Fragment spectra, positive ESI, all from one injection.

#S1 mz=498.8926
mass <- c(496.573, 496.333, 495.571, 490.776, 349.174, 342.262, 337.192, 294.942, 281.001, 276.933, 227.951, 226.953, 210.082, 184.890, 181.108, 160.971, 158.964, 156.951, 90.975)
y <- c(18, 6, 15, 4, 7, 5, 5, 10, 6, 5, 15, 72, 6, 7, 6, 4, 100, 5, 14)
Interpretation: Likely inorganic or metal-containing ion. (p = 0.80). Elutes at 11.2 min.

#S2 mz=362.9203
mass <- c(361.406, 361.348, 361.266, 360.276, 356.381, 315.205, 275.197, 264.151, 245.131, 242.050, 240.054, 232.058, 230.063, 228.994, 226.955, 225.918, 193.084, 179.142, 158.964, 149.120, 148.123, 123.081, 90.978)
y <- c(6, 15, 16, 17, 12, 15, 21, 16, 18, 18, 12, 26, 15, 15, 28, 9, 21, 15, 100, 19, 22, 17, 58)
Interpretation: Likely inorganic or metal-containing ion. This scan alone may not settle the call. (p = 0.74). Elutes at 11.4 min.

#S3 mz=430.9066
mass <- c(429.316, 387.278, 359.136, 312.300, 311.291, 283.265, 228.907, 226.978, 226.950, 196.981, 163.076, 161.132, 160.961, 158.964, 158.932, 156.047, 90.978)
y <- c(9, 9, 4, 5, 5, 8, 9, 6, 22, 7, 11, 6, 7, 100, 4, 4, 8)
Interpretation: Likely inorganic or metal-containing ion. (p = 0.80). Elutes at 11.5 min.

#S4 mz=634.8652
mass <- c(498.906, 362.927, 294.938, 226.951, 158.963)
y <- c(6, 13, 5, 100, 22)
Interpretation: Likely inorganic or metal-containing ion. (p = 0.80). Elutes at 11.6 min.

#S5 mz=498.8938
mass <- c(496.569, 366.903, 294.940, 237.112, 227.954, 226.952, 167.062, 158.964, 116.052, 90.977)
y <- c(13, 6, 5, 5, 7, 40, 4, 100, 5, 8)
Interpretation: Likely inorganic or metal-containing ion. (p = 0.80). Elutes at 11.7 min.

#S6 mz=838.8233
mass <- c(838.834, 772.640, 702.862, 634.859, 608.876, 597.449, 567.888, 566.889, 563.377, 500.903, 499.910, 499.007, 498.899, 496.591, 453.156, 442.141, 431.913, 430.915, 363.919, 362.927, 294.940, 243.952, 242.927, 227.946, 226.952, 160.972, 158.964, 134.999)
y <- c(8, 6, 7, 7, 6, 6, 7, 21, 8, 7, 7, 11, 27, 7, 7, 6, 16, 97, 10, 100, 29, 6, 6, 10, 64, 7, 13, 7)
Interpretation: Probably not a sample metabolite as such: salt cluster ion, C9H11N2O25Na11K+. This scan alone may not settle the call. (p = 0.55). Elutes at 11.9 min.

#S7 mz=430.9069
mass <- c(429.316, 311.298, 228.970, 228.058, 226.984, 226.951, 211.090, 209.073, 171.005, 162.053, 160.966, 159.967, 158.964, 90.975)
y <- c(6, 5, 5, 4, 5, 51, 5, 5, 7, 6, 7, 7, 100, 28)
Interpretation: Likely inorganic or metal-containing ion. (p = 0.80). Elutes at 12.0 min.

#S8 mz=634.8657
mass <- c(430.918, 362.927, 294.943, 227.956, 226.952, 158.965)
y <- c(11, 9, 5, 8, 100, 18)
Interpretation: Likely inorganic or metal-containing ion. (p = 0.80). Elutes at 12.1 min.

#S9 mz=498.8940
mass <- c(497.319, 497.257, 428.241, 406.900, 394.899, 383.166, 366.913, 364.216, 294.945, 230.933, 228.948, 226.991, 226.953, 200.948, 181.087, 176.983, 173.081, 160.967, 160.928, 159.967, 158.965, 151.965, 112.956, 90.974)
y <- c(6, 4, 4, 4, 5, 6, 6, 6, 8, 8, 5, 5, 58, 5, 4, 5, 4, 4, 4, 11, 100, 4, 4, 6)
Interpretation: Likely inorganic or metal-containing ion. This scan alone may not settle the call. (p = 0.67). Elutes at 12.3 min.

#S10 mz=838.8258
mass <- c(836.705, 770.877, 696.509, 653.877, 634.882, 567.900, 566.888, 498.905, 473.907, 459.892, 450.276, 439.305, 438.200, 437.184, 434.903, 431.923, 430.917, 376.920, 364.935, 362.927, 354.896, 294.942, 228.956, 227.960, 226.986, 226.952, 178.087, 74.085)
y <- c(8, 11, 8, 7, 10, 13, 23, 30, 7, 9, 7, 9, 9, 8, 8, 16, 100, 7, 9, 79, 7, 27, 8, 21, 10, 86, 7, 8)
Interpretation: Probably not a sample metabolite as such: salt cluster ion, C9H8O17F12P2Na7+. This scan alone may not settle the call. (p = 0.57). Elutes at 12.4 min.

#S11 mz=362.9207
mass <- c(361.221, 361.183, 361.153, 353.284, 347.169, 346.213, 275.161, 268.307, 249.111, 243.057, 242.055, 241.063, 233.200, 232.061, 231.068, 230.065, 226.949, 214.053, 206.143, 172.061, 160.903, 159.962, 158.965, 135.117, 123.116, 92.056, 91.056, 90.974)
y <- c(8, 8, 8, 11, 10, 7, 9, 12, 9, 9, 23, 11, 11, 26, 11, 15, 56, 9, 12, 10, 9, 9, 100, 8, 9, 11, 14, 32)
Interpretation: Likely inorganic or metal-containing ion. This scan alone may not settle the call. (p = 0.73). Elutes at 12.4 min.

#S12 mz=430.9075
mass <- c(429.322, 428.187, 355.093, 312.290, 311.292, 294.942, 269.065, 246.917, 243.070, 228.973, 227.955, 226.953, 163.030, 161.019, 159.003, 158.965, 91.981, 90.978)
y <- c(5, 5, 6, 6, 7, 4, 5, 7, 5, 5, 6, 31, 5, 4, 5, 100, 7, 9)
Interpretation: Likely inorganic or metal-containing ion. (p = 0.80). Elutes at 12.6 min.

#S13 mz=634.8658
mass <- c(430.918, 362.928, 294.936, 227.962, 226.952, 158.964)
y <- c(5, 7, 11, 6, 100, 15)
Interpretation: Likely inorganic or metal-containing ion. (p = 0.80). Elutes at 12.7 min.

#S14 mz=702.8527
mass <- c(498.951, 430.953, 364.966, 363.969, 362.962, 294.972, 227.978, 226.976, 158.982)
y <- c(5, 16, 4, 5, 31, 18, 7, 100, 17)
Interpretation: Probably not a sample metabolite as such: salt cluster ion, C7H14O21P2Na9+. This scan alone may not settle the call. (p = 0.79). Elutes at 12.8 min.

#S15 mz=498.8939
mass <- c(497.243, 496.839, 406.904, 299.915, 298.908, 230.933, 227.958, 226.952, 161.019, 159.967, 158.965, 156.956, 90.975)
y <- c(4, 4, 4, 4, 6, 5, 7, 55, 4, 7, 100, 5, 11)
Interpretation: Likely inorganic or metal-containing ion. (p = 0.80). Elutes at 12.8 min.

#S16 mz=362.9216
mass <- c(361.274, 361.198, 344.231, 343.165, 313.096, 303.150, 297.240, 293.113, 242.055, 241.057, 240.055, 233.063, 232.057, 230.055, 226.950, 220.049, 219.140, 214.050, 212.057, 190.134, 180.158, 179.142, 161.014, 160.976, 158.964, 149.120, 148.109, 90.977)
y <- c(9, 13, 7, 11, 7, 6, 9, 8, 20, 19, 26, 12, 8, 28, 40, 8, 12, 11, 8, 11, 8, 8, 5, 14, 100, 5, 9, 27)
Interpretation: Likely inorganic or metal-containing ion. This scan alone may not settle the call. (p = 0.75). Elutes at 13.0 min.

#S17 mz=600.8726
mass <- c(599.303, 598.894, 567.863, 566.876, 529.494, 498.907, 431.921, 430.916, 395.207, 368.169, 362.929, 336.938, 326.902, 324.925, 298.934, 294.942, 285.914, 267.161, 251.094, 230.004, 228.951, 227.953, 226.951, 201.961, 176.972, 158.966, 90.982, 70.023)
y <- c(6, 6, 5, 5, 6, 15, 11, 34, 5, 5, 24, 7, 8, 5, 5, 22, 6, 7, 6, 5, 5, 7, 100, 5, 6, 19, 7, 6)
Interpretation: Likely inorganic or metal-containing ion. This scan alone may not settle the call. (p = 0.74). Elutes at 13.1 min.

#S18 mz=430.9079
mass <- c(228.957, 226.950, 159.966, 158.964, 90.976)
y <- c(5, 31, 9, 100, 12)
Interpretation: Likely inorganic or metal-containing ion. (p = 0.80). Elutes at 13.1 min.

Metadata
Organism or sample type: Acropora yongei
Instrument: maXis
Extract: 70% methanol
Material: coral tissue extract
Method: C18 UPLC, positive ESI, maXis Q-TOF
Dataset: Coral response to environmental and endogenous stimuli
